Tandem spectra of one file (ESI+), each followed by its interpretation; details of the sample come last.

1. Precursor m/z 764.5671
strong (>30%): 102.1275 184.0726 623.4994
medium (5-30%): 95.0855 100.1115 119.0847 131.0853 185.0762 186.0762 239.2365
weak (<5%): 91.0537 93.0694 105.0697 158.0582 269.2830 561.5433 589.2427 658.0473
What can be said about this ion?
By mass alone: 131.0853 C10H11+, 119.0847 C9H11+, 102.1275 C6H16N+, 100.1115 C6H14N+, 95.0855 C7H11+. No formula scored well. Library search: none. Observed at 83.8 min.

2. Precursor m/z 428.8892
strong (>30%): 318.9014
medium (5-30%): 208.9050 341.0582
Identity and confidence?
Ion formula C9H16Cl6O4P+; adduct and structure open. This scan alone may not settle the call. Observed at 83.9 min.

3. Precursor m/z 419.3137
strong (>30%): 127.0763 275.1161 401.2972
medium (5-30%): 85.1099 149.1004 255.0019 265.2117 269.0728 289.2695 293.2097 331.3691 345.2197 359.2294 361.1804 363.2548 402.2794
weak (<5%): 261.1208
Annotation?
Ion formula probably C26H43O4+. Observed at 83.9 min.

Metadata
Sample origin: Mus musculus
Acquired on: LTQ Orbitrap Velos
Sample metadata: extract: MPLEx chloroform/methanol, lipid phase; strain: C57BL/6J; material: brain cortex; method: LC-MS/MS lipidomics, positive mode, C18 150 mm; treatment: wild-type West Nile virus; time: 6 days
Project: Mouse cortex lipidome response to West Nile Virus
Keywords: omics, lipidomics, WNV
